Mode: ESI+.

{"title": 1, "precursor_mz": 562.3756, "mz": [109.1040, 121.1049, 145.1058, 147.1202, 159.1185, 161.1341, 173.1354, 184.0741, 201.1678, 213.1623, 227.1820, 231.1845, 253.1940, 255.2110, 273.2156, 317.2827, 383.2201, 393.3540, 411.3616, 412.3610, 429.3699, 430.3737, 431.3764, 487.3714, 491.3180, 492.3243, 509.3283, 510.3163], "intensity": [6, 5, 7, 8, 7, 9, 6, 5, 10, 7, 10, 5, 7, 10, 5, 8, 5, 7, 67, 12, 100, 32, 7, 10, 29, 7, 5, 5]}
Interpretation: Likely formula C29H52O7S ([M+NH4]+, ion C29H56NO7S+). Retention 367 s.

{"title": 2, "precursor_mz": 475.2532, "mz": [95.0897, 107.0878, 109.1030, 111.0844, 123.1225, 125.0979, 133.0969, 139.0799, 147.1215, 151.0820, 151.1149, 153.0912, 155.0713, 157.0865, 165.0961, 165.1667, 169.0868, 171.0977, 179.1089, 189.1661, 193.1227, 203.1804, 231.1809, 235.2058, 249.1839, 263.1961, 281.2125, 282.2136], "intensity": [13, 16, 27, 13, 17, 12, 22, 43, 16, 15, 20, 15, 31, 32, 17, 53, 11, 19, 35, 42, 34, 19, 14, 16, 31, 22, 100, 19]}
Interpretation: Ion formula probably C23H39O10+. Retention 266 s.
Fragment ions: 281.2125: C17H29O3+; 249.1839: C16H25O2+; 235.2058: C16H27O+; 203.1804: C15H23+; 193.1227: C12H17O2+; 189.1661: C14H21+; 179.1089: C11H15O2+; 169.0868: C9H13O3+; 157.0865: C8H13O3+; 155.0713: C8H11O3+; 153.0912: C9H13O2+; 125.0979: C8H13O+; 109.1030: C8H13+

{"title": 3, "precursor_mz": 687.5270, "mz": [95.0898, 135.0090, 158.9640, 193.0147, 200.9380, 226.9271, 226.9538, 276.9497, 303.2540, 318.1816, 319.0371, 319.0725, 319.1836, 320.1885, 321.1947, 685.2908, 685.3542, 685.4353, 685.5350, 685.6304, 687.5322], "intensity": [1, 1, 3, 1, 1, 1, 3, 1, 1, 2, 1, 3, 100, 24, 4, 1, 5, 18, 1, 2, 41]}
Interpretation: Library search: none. Ranked ion formulas (unconfirmed): C41H71N2O6+ (score 0.09, explains 57%). Retention 714 s.

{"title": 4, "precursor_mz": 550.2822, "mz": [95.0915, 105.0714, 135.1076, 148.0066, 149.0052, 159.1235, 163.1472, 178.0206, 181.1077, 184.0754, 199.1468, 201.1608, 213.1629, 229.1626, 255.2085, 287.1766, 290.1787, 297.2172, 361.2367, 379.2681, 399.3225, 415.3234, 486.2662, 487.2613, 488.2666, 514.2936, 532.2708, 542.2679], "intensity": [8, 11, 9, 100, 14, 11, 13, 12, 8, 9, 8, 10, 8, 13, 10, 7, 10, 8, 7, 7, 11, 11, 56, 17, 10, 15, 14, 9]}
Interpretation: Ion formula probably C27H45NNaO7S+. This scan alone may not settle the call. Retention 314 s.
Fragment ions: 532.2708: C27H43NNaO6S+; 486.2662: C26H41NNaO4S+; 415.3234: C25H44NaO3+; 399.3225: C25H44NaO2+; 229.1626: C13H25OS+; 181.1077: C7H17O5+; 148.0066: C4H6NO3S+; 105.0714: C8H9+

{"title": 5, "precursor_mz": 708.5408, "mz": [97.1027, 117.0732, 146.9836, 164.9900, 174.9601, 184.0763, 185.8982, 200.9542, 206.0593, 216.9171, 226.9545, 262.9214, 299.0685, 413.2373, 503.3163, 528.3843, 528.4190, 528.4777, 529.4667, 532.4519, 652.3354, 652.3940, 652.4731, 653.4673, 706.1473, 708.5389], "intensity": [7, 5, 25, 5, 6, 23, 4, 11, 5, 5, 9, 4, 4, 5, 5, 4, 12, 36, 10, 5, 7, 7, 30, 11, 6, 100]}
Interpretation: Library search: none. No confident formula. Losses from the precursor: C6H12O6 to 528.4777. Fragments with one fitting formula: 97.1027 C7H13+. Retention 504 s.

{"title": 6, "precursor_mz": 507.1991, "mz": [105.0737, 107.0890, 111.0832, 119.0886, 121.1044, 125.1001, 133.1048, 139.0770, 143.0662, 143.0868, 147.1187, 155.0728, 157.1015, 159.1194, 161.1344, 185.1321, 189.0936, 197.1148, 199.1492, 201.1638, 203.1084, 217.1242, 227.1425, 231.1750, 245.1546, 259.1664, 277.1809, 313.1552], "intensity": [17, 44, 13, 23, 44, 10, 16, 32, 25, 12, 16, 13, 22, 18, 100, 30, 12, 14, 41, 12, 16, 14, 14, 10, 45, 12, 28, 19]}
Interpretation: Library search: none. No confident formula. Fragments with one fitting formula: 143.0868 C11H11+. Retention 270 s.

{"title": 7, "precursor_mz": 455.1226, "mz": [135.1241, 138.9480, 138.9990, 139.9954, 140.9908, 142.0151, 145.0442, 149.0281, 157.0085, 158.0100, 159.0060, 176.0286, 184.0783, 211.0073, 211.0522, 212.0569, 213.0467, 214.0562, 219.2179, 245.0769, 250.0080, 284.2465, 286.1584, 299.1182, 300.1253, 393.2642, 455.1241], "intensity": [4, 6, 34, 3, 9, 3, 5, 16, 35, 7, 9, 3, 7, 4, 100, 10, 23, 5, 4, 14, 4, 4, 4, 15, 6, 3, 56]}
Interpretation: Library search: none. Ranked ion formulas (unconfirmed): C18H23N4O8S+ (score 0.09, explains 90%). Retention 416 s.

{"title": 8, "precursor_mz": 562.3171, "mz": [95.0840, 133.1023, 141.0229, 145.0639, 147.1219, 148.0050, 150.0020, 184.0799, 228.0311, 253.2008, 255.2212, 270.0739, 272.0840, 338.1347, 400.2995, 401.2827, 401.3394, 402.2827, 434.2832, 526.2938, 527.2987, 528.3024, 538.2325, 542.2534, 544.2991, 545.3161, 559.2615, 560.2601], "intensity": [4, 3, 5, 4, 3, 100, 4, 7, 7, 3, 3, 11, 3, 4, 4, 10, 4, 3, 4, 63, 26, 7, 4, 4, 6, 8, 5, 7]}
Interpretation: Ion formula probably C29H49NNaO6S+. Class: Steroids and steroid derivatives. Retention 313 s.
Fragment ions: 401.3394: C25H46NaO2+; 184.0799: C9H14NOS+; 141.0229: C3H9O4S+
Ranked candidates for C29H49NO6S [M+Na]+: CCC1C(=O)C2C3CCC(C(C)CC(C)C(=O)NCCS(=O)(=O)O)C3(C)CCC2C2(C)CCC(O)CC12 0.07; CC(C=CCC(C)C1CCC2C3C(O)CC4CC(O)CCC4(C)C3CCC12C)C(=O)NCCS(=O)(=O)O (in silico) 0.06; other 0.87

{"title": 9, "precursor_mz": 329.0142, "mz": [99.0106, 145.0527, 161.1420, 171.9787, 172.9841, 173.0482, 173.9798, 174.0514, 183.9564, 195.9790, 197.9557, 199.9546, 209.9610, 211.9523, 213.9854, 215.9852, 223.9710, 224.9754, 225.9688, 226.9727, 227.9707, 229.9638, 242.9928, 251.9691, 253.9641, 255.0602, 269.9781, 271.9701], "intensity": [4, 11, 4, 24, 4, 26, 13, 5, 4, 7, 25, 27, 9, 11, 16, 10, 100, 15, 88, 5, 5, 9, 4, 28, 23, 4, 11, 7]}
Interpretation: Ion formula probably C12H14BrN2O4+. Retention 219 s.
Fragment ions: 269.9781: C10H9BrNO3+; 223.9710: C9H7BrNO+; 213.9854: C8H9BrNO+; 199.9546: C3H7BrNO4+; 197.9557: C7H5BrNO+
Ranked candidates for C12H13BrN2O4 [M+H]+: CC(=O)NC(CC(=O)c1ccc(Br)cc1N)C(=O)O (in silico) 0.13; 2-acetamido-4-(2-amino-5-bromophenyl)-4-oxobutanoic acid, CC(=O)NC(CC(=O)c1cc(Br)ccc1N)C(=O)O 0.09; other 0.78

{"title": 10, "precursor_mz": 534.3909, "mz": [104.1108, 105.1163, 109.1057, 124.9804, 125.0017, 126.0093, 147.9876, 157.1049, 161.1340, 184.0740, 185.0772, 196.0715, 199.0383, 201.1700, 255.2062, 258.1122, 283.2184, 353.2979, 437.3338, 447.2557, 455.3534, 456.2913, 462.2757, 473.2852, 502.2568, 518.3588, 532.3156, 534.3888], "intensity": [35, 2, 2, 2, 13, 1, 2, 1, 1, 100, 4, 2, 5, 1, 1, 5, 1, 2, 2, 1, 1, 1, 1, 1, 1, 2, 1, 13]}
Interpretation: Likely formula C28H56NO6P ([M+H]+, ion C28H57NO6P+). Class: Glycerophospholipids. Retention 377 s.
Fragment ions: 534.3888: C28H57NO6P+ (precursor); 184.0740: C5H15NO4P+; 125.0017: C2H6O4P+

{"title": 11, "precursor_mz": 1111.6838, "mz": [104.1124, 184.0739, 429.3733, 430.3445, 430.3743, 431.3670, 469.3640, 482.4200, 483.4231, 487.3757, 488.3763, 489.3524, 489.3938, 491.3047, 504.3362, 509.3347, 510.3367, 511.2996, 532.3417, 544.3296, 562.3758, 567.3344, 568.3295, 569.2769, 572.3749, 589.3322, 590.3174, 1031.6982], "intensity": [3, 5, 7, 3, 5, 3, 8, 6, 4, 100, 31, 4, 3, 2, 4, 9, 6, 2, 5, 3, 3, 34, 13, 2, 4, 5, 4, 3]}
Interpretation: Ion formula probably C53H106N2NaO16P2+. This ion alone may not settle the call. Retention 368 s.

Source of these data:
Source given for the study: animalia
Acquired on: maXis
Preparation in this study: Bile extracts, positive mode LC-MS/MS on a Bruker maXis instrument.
Method: positive mode LC-MS/MS, maXis
Material: bile
Project: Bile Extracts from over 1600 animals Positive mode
